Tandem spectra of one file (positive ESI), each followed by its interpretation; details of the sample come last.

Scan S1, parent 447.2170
	mz:81.0699 int:2 C6H9+
	mz:83.0850 int:4 C6H11+
	mz:107.0850 int:3 C8H11+
	mz:124.0860 int:10
	mz:155.1421 int:4 C10H19O+
	mz:185.0415 int:2 C6H10NaO5+
	mz:185.1525 int:6 C11H21O2+
	mz:215.0507 int:5 C7H12NaO6+
	mz:245.0615 int:5 C8H14NaO7+
	mz:246.8593 int:3
	mz:275.0722 int:4 C9H16NaO8+
	mz:289.2122 int:3 C17H30NaO2+
	mz:297.1653 int:4 C14H26NaO5+
	mz:327.1762 int:33 C15H28NaO6+
	mz:357.1855 int:9 C16H30NaO7+
	mz:361.0238 int:3
	mz:387.1972 int:19 C17H32NaO8+
	mz:417.2073 int:25 C18H34NaO9+
	mz:447.2170 int:100 precursor
Annotation: C19H36NaO10+; most likely C19H36O10 as [M+Na]+. No structure assigned. This ion alone may not settle the call. (p = 0.75). RT = 6.2 min

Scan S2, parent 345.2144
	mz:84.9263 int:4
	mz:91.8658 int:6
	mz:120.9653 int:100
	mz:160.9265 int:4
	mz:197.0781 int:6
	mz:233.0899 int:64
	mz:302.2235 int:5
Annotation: Tentative composition C16H35NaO4P+. RT = 6.2 min

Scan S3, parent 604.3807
	mz:87.0435 int:34 C4H7O2+
	mz:121.0639 int:16 C8H9O+
	mz:163.0743 int:12 C10H11O2+
	mz:177.1262 int:100 C12H17O+
	mz:207.1003 int:63 C12H15O3+
	mz:219.1368 int:8 C14H19O2+
	mz:263.1625 int:65 C16H23O3+
	mz:475.2290 int:3
Annotation: [M+NH4]+ of C34H50O8, probably Cc1cc(CCC(=O)OCCOCCOCCOC(=O)CCc2cc(C)c(O)c(C(C)(C)C)c2)cc(C(C)(C)C)c1O. Class: Benzene and substituted derivatives. (p = 0.85). RT = 6.1 min.
Chance of each structure for C34H50O8 [M+NH4]+: Cc1cc(CCC(=O)OCCOCCOCCOC(=O)CCc2cc(C)c(O)c(C(C)(C)C)c2)cc(C(C)(C)C)c1O 0.85; not listed 0.15

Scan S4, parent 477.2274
	mz:83.0850 int:5 C6H11+
	mz:103.0384 int:5 C4H7O3+
	mz:123.0408 int:3 C5H8NaO2+
	mz:123.1150 int:3
	mz:147.1135 int:2
	mz:185.0397 int:3
	mz:185.1522 int:7 C11H21O2+
	mz:209.2473 int:3
	mz:215.0502 int:5 C7H12NaO6+
	mz:225.1108 int:5 C12H17O4+
	mz:245.0614 int:6 C8H14NaO7+
	mz:275.0714 int:4 C9H16NaO8+
	mz:281.0200 int:3
	mz:297.1664 int:3 C14H26NaO5+
	mz:327.1757 int:23 C15H28NaO6+
	mz:357.1826 int:4
	mz:367.1949 int:7 C16H31O9+
	mz:368.2002 int:13
	mz:387.1948 int:11 C17H32NaO8+
	mz:417.2061 int:18 C18H34NaO9+
	mz:447.2172 int:25 C19H36NaO10+
	mz:477.2261 int:100 precursor
Annotation: Tentative composition C20H38NaO11+. (p = 0.66). RT = 6.2 min

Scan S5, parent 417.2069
	mz:81.0694 int:2 C6H9+
	mz:83.0850 int:4 C6H11+
	mz:88.9032 int:2
	mz:91.8660 int:3
	mz:123.1160 int:2 C9H15+
	mz:155.1416 int:3 C10H19O+
	mz:185.0401 int:2
	mz:185.1525 int:6 C11H21O2+
	mz:215.0517 int:3 C7H12NaO6+
	mz:245.0623 int:4 C8H14NaO7+
	mz:297.1657 int:6 C14H26NaO5+
	mz:327.1758 int:42 C15H28NaO6+
	mz:357.1851 int:12 C16H30NaO7+
	mz:387.1970 int:29 C17H32NaO8+
	mz:417.2067 int:100 precursor
Annotation: C18H34NaO9+; most likely C18H34O9 as [M+Na]+. No structure assigned. This ion alone may not settle the call. (p = 0.78). RT = 6.2 min

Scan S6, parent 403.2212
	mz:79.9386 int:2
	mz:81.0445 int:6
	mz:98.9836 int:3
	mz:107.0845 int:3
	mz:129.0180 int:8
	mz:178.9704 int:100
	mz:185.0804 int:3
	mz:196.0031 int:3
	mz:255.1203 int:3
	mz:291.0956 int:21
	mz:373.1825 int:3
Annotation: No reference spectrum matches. No confident formula. RT = 6.1 min

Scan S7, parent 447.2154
	mz:81.0695 int:2 C6H9+
	mz:83.0851 int:3 C6H11+
	mz:90.9759 int:2
	mz:91.0566 int:2
	mz:91.8646 int:2
	mz:103.0383 int:3 C4H7O3+
	mz:121.1003 int:1 C9H13+
	mz:124.0860 int:4
	mz:145.1180 int:1
	mz:155.1800 int:1
	mz:185.1525 int:5 C11H21O2+
	mz:215.0514 int:4 C7H12NaO6+
	mz:241.0168 int:1 C6H9O10+
	mz:245.0618 int:6 C8H14NaO7+
	mz:297.1640 int:3 C14H26NaO5+
	mz:327.1758 int:31 C15H28NaO6+
	mz:337.1730 int:1
	mz:357.1855 int:6 C16H30NaO7+
	mz:361.0245 int:5
	mz:387.1971 int:17 C17H32NaO8+
	mz:417.2069 int:26 C18H34NaO9+
	mz:447.2166 int:100 precursor
Annotation: Tentative composition C19H36NaO10+. This ion alone may not settle the call. (p = 0.58). RT = 6.3 min

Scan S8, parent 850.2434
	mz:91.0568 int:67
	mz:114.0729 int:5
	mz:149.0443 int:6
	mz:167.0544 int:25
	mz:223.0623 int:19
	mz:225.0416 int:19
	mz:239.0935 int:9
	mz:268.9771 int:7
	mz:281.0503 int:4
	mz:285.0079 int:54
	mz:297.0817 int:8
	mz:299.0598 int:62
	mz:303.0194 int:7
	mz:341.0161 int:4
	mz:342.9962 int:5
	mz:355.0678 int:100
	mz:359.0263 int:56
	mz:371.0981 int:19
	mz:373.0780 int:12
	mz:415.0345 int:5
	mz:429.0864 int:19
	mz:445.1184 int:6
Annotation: Reads as siloxane background ion. (p = 0.95). RT = 6.4 min

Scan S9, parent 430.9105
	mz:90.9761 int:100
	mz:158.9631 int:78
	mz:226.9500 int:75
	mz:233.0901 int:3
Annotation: Probably not a sample metabolite as such: salt cluster ion, C6H6O12Na7+. (p = 0.84). RT = 6.3 min

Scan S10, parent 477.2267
	mz:83.0850 int:3 C6H11+
	mz:89.0593 int:1 C4H9O2+
	mz:103.0382 int:2 C4H7O3+
	mz:109.0640 int:1 C7H9O+
	mz:155.1422 int:1 C10H19O+
	mz:183.9714 int:2
	mz:185.1522 int:5 C11H21O2+
	mz:215.0505 int:6 C7H12NaO6+
	mz:245.0616 int:7 C8H14NaO7+
	mz:275.0719 int:3 C9H16NaO8+
	mz:305.0788 int:2
	mz:327.1758 int:23 C15H28NaO6+
	mz:341.1117 int:2
	mz:357.1852 int:7 C16H30NaO7+
	mz:367.1953 int:2 C16H31O9+
	mz:368.1982 int:9
	mz:379.2986 int:2
	mz:387.1957 int:11 C17H32NaO8+
	mz:417.2064 int:15 C18H34NaO9+
	mz:447.2173 int:25 C19H36NaO10+
	mz:451.2476 int:2
	mz:477.2267 int:100 precursor
Annotation: Tentative composition C20H38NaO11+. (p = 0.66). RT = 6.4 min

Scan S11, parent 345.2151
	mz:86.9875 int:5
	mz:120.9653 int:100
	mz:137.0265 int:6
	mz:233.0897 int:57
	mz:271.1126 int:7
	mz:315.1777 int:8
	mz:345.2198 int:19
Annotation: Tentative composition C16H35NaO4P+. RT = 6.4 min

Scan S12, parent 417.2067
	mz:83.0852 int:3 C6H11+
	mz:103.0384 int:2
	mz:123.1167 int:2
	mz:185.0413 int:1
	mz:185.1526 int:8 C11H21O2+
	mz:213.0105 int:1
	mz:215.0516 int:4 C7H12NaO6+
	mz:243.0390 int:1
	mz:245.0612 int:3 C8H14NaO7+
	mz:297.1662 int:4
	mz:327.1757 int:43 C15H28NaO6+
	mz:357.1863 int:11 C16H30NaO7+
	mz:387.1964 int:28 C17H32NaO8+
	mz:417.2068 int:100 precursor
Annotation: C18H34NaO9+; most likely C18H34O9 as [M+Na]+. No structure assigned. This ion alone may not settle the call. (p = 0.84). RT = 6.3 min

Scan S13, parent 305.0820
	mz:90.9764 int:5
	mz:103.0385 int:13 C4H7O3+
	mz:129.9867 int:5
	mz:185.0411 int:5 C6H10NaO5+
	mz:215.0516 int:18 C7H12NaO6+
	mz:245.0615 int:30 C8H14NaO7+
	mz:275.0719 int:29 C9H16NaO8+
	mz:305.0825 int:100 precursor
Annotation: Tentative composition C10H18NaO9+. (p = 0.62). RT = 6.2 min

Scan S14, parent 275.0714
	mz:103.0383 int:10 C4H7O3+
	mz:126.1707 int:2
	mz:129.8931 int:3
	mz:139.0558 int:3
	mz:148.9947 int:3
	mz:159.0644 int:34 C7H11O4+
	mz:167.0056 int:7
	mz:176.0061 int:9
	mz:185.0412 int:3 C6H10NaO5+
	mz:215.0510 int:20 C7H12NaO6+
	mz:245.0615 int:31 C8H14NaO7+
	mz:275.0721 int:100 precursor
Annotation: Tentative composition C9H16NaO8+. (p = 0.62). RT = 6.2 min.
Chance of each structure for C9H16O8 [M+Na]+: acetyloxymethoxymethoxymethoxymethoxymethyl acetate, CC(=O)OCOCOCOCOCOC(C)=O 0.28; not listed 0.72

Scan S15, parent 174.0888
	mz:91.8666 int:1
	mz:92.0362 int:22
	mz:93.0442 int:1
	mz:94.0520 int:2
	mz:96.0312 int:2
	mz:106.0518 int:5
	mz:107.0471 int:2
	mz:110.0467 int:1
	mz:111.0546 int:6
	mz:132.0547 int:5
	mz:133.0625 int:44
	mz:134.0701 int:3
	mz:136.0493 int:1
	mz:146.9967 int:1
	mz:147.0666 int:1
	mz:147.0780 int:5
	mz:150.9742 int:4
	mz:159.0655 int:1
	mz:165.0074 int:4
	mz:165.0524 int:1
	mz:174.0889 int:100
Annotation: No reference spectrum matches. No confident formula. Mass differences fit HCN to 147.0780. RT = 6.4 min

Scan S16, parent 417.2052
	mz:81.0691 int:2 C6H9+
	mz:83.0852 int:7 C6H11+
	mz:149.0950 int:2 C10H13O+
	mz:185.1521 int:7 C11H21O2+
	mz:215.0502 int:3 C7H12NaO6+
	mz:297.1644 int:3 C14H26NaO5+
	mz:327.1757 int:39 C15H28NaO6+
	mz:357.1842 int:7 C16H30NaO7+
	mz:387.1962 int:27 C17H32NaO8+
	mz:417.2064 int:100 precursor
Annotation: Tentative composition C18H34NaO9+. This ion alone may not settle the call. (p = 0.59). RT = 6.1 min

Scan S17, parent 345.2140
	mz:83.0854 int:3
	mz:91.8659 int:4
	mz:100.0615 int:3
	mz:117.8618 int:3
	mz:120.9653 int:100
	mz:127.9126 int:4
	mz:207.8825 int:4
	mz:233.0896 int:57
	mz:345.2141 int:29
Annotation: Ion formula C16H35NaO4P+; adduct and structure open. Much of the strong signal is not assigned to this ion. RT = 6.1 min

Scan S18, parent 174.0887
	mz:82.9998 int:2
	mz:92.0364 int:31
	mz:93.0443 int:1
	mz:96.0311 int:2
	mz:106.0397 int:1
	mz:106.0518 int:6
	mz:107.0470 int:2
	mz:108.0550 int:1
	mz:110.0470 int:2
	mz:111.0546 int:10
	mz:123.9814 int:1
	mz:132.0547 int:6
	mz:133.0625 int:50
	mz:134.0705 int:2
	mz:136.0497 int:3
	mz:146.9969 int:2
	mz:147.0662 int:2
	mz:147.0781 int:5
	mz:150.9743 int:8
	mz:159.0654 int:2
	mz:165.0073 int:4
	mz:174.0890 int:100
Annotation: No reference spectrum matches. No confident formula. Mass differences fit HCN to 147.0781. RT = 6.0 min

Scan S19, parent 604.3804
	mz:87.0435 int:37 C4H7O2+
	mz:121.0639 int:17 C8H9O+
	mz:163.0742 int:12 C10H11O2+
	mz:177.1262 int:100 C12H17O+
	mz:207.1002 int:55 C12H15O3+
	mz:219.1365 int:8 C14H19O2+
	mz:263.1624 int:59 C16H23O3+
	mz:475.2312 int:2
Annotation: [M+NH4]+ of C34H50O8, probably Cc1cc(CCC(=O)OCCOCCOCCOC(=O)CCc2cc(C)c(O)c(C(C)(C)C)c2)cc(C(C)(C)C)c1O. Class: Benzene and substituted derivatives. (p = 0.85). RT = 6.2 min.
Chance of each structure for C34H50O8 [M+NH4]+: Cc1cc(CCC(=O)OCCOCCOCCOC(=O)CCc2cc(C)c(O)c(C(C)(C)C)c2)cc(C(C)(C)C)c1O 0.85; not listed 0.15

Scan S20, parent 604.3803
	mz:87.0435 int:35 C4H7O2+
	mz:121.0639 int:17 C8H9O+
	mz:163.0742 int:15 C10H11O2+
	mz:177.1262 int:100 C12H17O+
	mz:207.1002 int:56 C12H15O3+
	mz:219.1366 int:7 C14H19O2+
	mz:263.1624 int:61 C16H23O3+
	mz:475.2270 int:3
Annotation: [M+NH4]+ of C34H50O8, probably Cc1cc(CCC(=O)OCCOCCOCCOC(=O)CCc2cc(C)c(O)c(C(C)(C)C)c2)cc(C(C)(C)C)c1O. (p = 0.85). RT = 6.2 min.
Chance of each structure for C34H50O8 [M+NH4]+: Cc1cc(CCC(=O)OCCOCCOCCOC(=O)CCc2cc(C)c(O)c(C(C)(C)C)c2)cc(C(C)(C)C)c1O 0.85; not listed 0.15

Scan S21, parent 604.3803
	mz:87.0435 int:34 C4H7O2+
	mz:121.0639 int:17 C8H9O+
	mz:163.0742 int:12 C10H11O2+
	mz:177.1262 int:100 C12H17O+
	mz:207.1003 int:64 C12H15O3+
	mz:219.1368 int:8 C14H19O2+
	mz:263.1625 int:64 C16H23O3+
	mz:475.2294 int:3
Annotation: [M+NH4]+ of C34H50O8, probably Cc1cc(CCC(=O)OCCOCCOCCOC(=O)CCc2cc(C)c(O)c(C(C)(C)C)c2)cc(C(C)(C)C)c1O. Class: Benzene and substituted derivatives. (p = 0.85). RT = 6.3 min.
Chance of each structure for C34H50O8 [M+NH4]+: Cc1cc(CCC(=O)OCCOCCOCCOC(=O)CCc2cc(C)c(O)c(C(C)(C)C)c2)cc(C(C)(C)C)c1O 0.85; not listed 0.15

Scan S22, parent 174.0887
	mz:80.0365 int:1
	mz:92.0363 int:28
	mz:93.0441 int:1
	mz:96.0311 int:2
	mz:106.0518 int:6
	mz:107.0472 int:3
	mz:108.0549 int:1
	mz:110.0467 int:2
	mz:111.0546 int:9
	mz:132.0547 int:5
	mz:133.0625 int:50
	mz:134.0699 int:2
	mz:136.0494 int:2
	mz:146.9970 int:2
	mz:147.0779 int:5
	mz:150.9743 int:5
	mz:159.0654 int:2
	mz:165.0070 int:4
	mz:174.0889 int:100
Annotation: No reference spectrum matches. No confident formula. Mass differences fit HCN to 147.0779. RT = 6.1 min

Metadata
MS platform: Q Exactive
Run type: blank
Title: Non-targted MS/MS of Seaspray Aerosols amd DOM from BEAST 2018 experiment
